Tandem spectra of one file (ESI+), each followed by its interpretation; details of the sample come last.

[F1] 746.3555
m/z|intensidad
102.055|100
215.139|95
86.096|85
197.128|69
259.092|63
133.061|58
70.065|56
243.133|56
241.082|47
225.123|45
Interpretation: Ion C31H52N7O14+, likely [M+H]+ of C31H51N7O14; structure open. Elutes at 2.4 min.
Fragment ions: 259.092 C10H15N2O6+ | 243.133 C11H19N2O4+ | 241.082 C10H13N2O5+ | 225.123 C11H17N2O3+ | 215.139 C10H19N2O3+ | 197.128 C10H17N2O2+ | 133.061 C4H9N2O3+ | 102.055 C4H8NO2+ | 86.096 C5H12N+ | 70.065 C4H8N+
Possible structures for C31H51N7O14 [M+H]+ (probability): CCC(C)C(N)C(=O)NC(CCC(N)=O)C(=O)NC(CC(C)C)C(=O)NC(CCC(=O)O)C(=O)NC(CCC(=O)O)C(=O)NC(CC(=O)O)C(=O)O (in silico) 0.09 | CC(C)CC(NC(=O)C(NC(=O)CNC(=O)C1CCCN1C(=O)C(N)CCC(=O)O)C(C)O)C(=O)NC(C(=O)NC(CCC(=O)O)C(=O)O)C(C)O 0.08 | CCC(C)C(NC(=O)C(NC(=O)C(CCC(N)=O)NC(=O)C(CC(=O)O)NC(=O)C(CCC(=O)O)NC(=O)C(N)CCC(=O)O)C(C)CC)C(=O)O (in silico) 0.04 | none of these 0.79

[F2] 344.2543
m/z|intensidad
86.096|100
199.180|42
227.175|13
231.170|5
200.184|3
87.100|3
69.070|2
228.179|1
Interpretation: [M+H]+ of C17H33N3O4; a weak lead is Leu-Ile-Val, CCC(C)C(NC(=O)C(N)CC(C)C)C(=O)NC(C(=O)O)C(C)C or something close to it. Elutes at 2.6 min.
Fragment ions: 231.170 C11H23N2O3+ loss of C6H11NO | 227.175 C12H23N2O2+ loss of C5H11NO2 | 199.180 C11H23N2O+ loss of C6H11NO3 | 86.096 C5H12N+
Possible structures for C17H33N3O4 [M+H]+ (probability): Ile-Ile-Val, CCC(C)C(N)C(=O)NC(C(=O)NC(C(=O)O)C(C)C)C(C)CC 0.18 | Leu-Ile-Val, CCC(C)C(NC(=O)C(N)CC(C)C)C(=O)NC(C(=O)O)C(C)C 0.07 | Ile-Leu-Val, CCC(C)C(N)C(=O)NC(CC(C)C)C(=O)NC(C(=O)O)C(C)C 0.07 | Leu-Leu-Val, CC(C)CC(N)C(=O)NC(CC(C)C)C(=O)NC(C(=O)O)C(C)C 0.05 | none of these 0.63

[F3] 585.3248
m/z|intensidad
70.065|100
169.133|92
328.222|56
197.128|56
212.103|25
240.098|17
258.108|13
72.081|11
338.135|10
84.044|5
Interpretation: [M+H]+ of C26H44N6O9; a weak lead is CC(C)CC(NC(=O)C(NC(=O)C1CCCN1C(=O)C(CCC(=O)O)NC(=O)C(N)CCC(N)=O)C(C)C)C(=O)O or something close to it. Elutes at 2.6 min.
Fragment ions: 338.135 C15H20N3O6+ | 328.222 C16H30N3O4+ | 258.108 C10H16N3O5+ | 240.098 C10H14N3O4+ | 212.103 C9H14N3O3+ | 197.128 C10H17N2O2+ | 169.133 C9H17N2O+ | 84.044 C4H6NO+ | 72.081 C4H10N+ | 70.065 C4H8N+
Possible structures for C26H44N6O9 [M+H]+ (probability): CC(C)CC(NC(=O)C(NC(=O)C1CCCN1C(=O)C(CCC(=O)O)NC(=O)C(N)CCC(N)=O)C(C)C)C(=O)O 0.10 | none of these 0.90

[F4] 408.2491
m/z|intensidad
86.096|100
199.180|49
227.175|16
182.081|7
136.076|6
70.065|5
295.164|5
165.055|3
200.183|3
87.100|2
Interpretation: [M+H]+ of C21H33N3O5; a weak lead is Ile-Ile-Tyr, CCC(C)C(N)C(=O)NC(C(=O)NC(Cc1ccc(O)cc1)C(=O)O)C(C)CC or something close to it. Class: Polypeptides. Elutes at 2.8 min.
Fragment ions: 295.164 C15H23N2O4+ loss of C6H11NO | 227.175 C12H23N2O2+ loss of C9H11NO3 | 199.180 C11H23N2O+ | 182.081 C9H12NO3+ | 136.076 C8H10NO+ | 86.096 C5H12N+ | 70.065 C4H8N+
Possible structures for C21H33N3O5 [M+H]+ (probability): Ile-Ile-Tyr, CCC(C)C(N)C(=O)NC(C(=O)NC(Cc1ccc(O)cc1)C(=O)O)C(C)CC 0.14 | Ile-Leu-Tyr, CCC(C)C(N)C(=O)NC(CC(C)C)C(=O)NC(Cc1ccc(O)cc1)C(=O)O 0.08 | Leu-Leu-Tyr, CC(C)CC(N)C(=O)NC(CC(C)C)C(=O)NC(Cc1ccc(O)cc1)C(=O)O 0.06 | Leu-Ile-Tyr, CCC(C)C(NC(=O)C(N)CC(C)C)C(=O)NC(Cc1ccc(O)cc1)C(=O)O 0.06 | none of these 0.66

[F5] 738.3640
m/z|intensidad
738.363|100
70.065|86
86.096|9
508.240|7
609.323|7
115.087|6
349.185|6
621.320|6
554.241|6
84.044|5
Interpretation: Ion C31H53N7NaO12+, likely [M+Na]+ of C31H53N7O12; structure open. This ion alone may not settle the call. Elutes at 2.8 min.
Fragment ions: 738.363 C31H53N7NaO12+ (precursor) | 621.320 C27H46N6NaO9+ loss of C4H7NO3 | 609.323 C26H46N6NaO9+ loss of C5H7NO3 | 115.087 C5H11N2O+ | 86.096 C5H12N+ | 84.044 C4H6NO+ | 70.065 C4H8N+

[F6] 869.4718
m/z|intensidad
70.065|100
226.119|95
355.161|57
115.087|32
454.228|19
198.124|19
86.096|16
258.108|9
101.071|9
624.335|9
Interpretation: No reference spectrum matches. No confident formula. Fragments with one fitting formula: 115.087 C5H11N2O+, 101.071 C4H9N2O+, 86.096 C5H12N+, 70.065 C4H8N+. Often a marker: 86.096 (leucine or isoleucine immonium), 70.065 (proline immonium); isomers are possible. Elutes at 2.9 min.

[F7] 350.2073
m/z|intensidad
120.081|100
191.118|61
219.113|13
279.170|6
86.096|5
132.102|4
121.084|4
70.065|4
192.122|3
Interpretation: [M+H]+ of C18H27N3O4; a weak lead is Ala-Phe-Ile, CCC(C)C(NC(=O)C(Cc1ccccc1)NC(=O)C(C)N)C(=O)O or something close to it. Elutes at 3.0 min.
Fragment ions: 279.170 C15H23N2O3+ loss of C3H5NO | 219.113 C12H15N2O2+ loss of C6H13NO2 | 191.118 C11H15N2O+ loss of C7H13NO3 | 132.102 C6H14NO2+ | 120.081 C8H10N+ | 86.096 C5H12N+
Possible structures for C18H27N3O4 [M+H]+ (probability): Ala-Phe-Leu, CC(C)CC(NC(=O)C(Cc1ccccc1)NC(=O)C(C)N)C(=O)O 0.16 | Ala-Phe-Ile, CCC(C)C(NC(=O)C(Cc1ccccc1)NC(=O)C(C)N)C(=O)O 0.12 | none of these 0.72

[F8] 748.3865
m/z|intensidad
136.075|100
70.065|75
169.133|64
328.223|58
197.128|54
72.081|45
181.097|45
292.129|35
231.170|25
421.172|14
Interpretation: [M+H]+ of C35H53N7O11; a weak lead is CC(C)CC(NC(=O)C(NC(=O)C1CCCN1C(=O)C(CCC(=O)O)NC(=O)C(CCC(N)=O)NC(=O)C(N)Cc1ccc(O)cc1)C(C)C)C(=O)O or something close to it. Class: Carboxylic acids and derivatives. Elutes at 3.0 min.
Fragment ions: 292.129 C14H18N3O4+ | 231.170 C11H23N2O3+ | 197.128 C10H17N2O2+ | 181.097 C9H13N2O2+ | 169.133 C9H17N2O+ | 136.075 C8H10NO+ | 72.081 C4H10N+ | 70.065 C4H8N+
Possible structures for C35H53N7O11 [M+H]+ (probability): CC(C)CC(NC(=O)C(NC(=O)C1CCCN1C(=O)C(CCC(=O)O)NC(=O)C(CCC(N)=O)NC(=O)C(N)Cc1ccc(O)cc1)C(C)C)C(=O)O 0.54 | none of these 0.46

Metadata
Species: Homo sapiens
Instrument: Q Exactive
Preparation in this study: C18 reversed-phase UHPLC, positive mode, Thermo Q-Exactive; 5 µL injection.
Method: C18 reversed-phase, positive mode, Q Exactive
Time: 10:00
Project: SEED - - part 1 Jan 2018
